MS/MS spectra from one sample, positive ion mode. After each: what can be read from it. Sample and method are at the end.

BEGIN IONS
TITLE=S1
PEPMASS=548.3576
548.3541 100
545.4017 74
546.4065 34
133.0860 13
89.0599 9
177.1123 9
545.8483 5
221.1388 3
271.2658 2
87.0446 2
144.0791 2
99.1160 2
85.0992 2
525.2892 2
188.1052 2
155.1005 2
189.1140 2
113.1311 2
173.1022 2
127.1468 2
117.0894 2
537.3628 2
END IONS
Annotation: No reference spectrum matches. No confident formula. By mass alone: 89.0599 C4H9O2+. RT 6.7 min.

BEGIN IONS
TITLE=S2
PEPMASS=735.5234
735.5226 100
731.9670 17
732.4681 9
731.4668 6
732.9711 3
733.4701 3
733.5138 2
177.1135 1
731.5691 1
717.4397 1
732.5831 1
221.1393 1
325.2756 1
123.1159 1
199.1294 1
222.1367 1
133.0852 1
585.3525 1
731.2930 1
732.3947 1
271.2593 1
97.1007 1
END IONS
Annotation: Best ion formula, uncertain: C37H76NaO12+. This ion alone may not settle the call. RT 6.8 min.

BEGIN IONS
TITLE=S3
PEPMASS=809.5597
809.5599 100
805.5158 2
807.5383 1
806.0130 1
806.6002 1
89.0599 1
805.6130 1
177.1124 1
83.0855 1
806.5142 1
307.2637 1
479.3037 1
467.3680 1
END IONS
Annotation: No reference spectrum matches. No confident formula. By mass alone: 89.0599 C4H9O2+, 83.0855 C6H11+. Often a marker: 89.0599 (polyethylene glycol unit); isomers are possible. RT 6.8 min.

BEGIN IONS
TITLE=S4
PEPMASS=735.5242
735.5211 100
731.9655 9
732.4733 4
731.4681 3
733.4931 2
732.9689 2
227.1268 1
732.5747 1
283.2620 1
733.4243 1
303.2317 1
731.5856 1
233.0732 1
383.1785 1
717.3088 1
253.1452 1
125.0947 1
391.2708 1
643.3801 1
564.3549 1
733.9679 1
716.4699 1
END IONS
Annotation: Best ion formula, uncertain: C37H76NaO12+. This ion alone may not settle the call. RT 6.8 min.

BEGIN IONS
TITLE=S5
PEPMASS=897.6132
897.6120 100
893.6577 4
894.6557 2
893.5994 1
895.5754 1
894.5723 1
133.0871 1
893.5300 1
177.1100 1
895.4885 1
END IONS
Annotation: Best ion formula, uncertain: C44H90NaO16+. This ion alone may not settle the call. RT 6.8 min.

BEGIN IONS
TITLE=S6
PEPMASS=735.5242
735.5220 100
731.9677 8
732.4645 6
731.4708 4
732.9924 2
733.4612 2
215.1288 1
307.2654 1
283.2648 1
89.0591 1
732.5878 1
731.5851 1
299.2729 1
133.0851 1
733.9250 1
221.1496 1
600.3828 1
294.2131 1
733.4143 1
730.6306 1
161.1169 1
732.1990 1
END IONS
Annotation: Best ion formula, uncertain: C37H76NaO12+. This ion alone may not settle the call. RT 6.8 min.

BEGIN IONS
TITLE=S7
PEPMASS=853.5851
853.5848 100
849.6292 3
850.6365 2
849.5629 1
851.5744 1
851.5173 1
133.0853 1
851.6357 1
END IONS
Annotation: Best ion formula, uncertain: C42H86NaO15+. This ion alone may not settle the call. RT 6.8 min.

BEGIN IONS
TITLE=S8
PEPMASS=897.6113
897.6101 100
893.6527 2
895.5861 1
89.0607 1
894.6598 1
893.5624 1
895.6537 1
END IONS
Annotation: Best ion formula, uncertain: C44H90NaO16+. This ion alone may not settle the call. RT 6.8 min.

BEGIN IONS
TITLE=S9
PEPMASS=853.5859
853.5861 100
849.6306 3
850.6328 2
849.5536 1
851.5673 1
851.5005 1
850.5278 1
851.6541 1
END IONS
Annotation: Best ion formula, uncertain: C42H86NaO15+. This ion alone may not settle the call. RT 6.8 min.

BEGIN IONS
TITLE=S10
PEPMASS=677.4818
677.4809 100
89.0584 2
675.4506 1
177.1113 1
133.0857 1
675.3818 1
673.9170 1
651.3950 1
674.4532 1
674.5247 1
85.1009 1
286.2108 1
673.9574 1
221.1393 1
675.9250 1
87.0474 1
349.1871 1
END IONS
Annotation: Best ion formula, uncertain: C34H70NaO11+. This ion alone may not settle the call. RT 6.8 min.

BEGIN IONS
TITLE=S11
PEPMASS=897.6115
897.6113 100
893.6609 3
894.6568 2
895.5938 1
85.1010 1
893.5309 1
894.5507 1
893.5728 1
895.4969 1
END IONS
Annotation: Best ion formula, uncertain: C44H90NaO16+. This ion alone may not settle the call. RT 6.8 min.

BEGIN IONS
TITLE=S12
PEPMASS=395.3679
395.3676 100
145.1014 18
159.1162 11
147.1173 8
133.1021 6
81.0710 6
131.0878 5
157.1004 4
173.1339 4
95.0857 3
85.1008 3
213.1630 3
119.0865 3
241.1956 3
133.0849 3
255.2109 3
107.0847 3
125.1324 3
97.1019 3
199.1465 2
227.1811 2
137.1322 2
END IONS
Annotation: Likely formula C29H50O2 ([M+H-2H2O]+, ion C29H47+). RT 6.9 min.
Peaks: 85.1008 = C6H13+; 95.0857 = C7H11+; 97.1019 = C7H13+; 107.0847 = C8H11+; 125.1324 = C9H17+; 137.1322 = C10H17+; 145.1014 = C11H13+; 147.1173 = C11H15+; 157.1004 = C12H13+; 159.1162 = C12H15+; 213.1630 = C16H21+ (C13H26 lost); 241.1956 = C18H25+ (C11H22 lost); 255.2109 = C19H27+ (C10H20 lost); 395.3676 = C29H47+ (precursor)

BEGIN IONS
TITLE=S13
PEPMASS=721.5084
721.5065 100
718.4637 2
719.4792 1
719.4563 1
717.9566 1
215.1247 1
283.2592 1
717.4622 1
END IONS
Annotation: Best ion formula, uncertain: C36H74NaO12+. This ion alone may not settle the call. RT 6.9 min.

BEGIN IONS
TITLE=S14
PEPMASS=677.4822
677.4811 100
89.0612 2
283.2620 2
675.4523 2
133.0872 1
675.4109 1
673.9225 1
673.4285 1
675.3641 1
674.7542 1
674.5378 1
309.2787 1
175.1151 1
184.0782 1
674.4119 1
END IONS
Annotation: Best ion formula, uncertain: C34H70NaO11+. This ion alone may not settle the call. RT 6.9 min.

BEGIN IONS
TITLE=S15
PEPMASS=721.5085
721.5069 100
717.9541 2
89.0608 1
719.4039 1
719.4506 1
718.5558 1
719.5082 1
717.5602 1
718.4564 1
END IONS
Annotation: Best ion formula, uncertain: C36H74NaO12+. This ion alone may not settle the call. RT 6.9 min.

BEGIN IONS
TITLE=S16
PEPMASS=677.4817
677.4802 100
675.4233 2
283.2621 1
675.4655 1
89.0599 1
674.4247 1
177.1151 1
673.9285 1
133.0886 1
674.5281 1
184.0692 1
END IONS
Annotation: Best ion formula, uncertain: C34H70NaO11+. This ion alone may not settle the call. RT 6.9 min.

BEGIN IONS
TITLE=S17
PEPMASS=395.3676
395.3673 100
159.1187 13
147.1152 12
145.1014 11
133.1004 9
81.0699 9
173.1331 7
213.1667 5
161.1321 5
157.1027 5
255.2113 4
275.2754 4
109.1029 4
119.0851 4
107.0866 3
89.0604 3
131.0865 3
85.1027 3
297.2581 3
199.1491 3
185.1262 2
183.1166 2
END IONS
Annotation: Composition C29H47+; not identified further. A better scan would help confirm this. RT 6.9 min.

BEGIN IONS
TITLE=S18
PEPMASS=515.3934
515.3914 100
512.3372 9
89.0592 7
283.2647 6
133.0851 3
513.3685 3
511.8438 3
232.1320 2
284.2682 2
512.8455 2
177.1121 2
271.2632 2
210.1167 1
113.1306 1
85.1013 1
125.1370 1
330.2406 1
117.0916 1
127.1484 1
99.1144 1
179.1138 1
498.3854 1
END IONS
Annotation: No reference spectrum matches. No confident formula. By mass alone: 127.1484 C9H19+, 117.0916 C6H13O2+, 89.0592 C4H9O2+, 85.1013 C6H13+. Often a marker: 89.0592 (polyethylene glycol unit); isomers are possible. RT 6.9 min.

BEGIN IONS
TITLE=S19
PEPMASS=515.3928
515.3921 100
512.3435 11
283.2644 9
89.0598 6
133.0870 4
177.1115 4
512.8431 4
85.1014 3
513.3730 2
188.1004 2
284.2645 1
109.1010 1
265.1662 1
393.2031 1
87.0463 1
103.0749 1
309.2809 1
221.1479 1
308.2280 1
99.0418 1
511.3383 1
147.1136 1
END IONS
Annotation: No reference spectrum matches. No confident formula. By mass alone: 109.1010 C8H13+, 89.0598 C4H9O2+, 85.1014 C6H13+. Often a marker: 89.0598 (polyethylene glycol unit); isomers are possible. RT 6.9 min.

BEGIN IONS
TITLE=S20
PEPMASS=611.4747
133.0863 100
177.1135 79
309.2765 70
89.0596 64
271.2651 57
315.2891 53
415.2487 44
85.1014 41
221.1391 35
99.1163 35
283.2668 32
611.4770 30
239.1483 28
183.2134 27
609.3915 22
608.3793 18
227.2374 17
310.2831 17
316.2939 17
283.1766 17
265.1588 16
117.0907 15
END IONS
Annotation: Best ion formula, uncertain: C32H67O10+. This ion alone may not settle the call. RT 7.0 min.

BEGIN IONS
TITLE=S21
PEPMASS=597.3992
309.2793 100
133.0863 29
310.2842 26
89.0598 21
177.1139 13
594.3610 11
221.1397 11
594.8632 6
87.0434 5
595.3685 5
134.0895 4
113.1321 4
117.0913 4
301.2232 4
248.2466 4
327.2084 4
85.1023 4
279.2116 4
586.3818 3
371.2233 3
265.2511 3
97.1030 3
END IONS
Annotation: Best ion formula, uncertain: C29H53N6O7+. The call may need more than this one scan. RT 7.0 min.
Peaks: 87.0434 = C4H7O2+; 113.1321 = C8H17+; 309.2793 = C20H37O2+

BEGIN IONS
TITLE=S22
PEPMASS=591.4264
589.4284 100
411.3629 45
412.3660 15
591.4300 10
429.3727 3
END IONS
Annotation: Likely formula C35H58O7 ([M+H]+, ion C35H59O7+). Some main peaks are unassigned, so the spectrum may be mixed. RT 7.0 min.
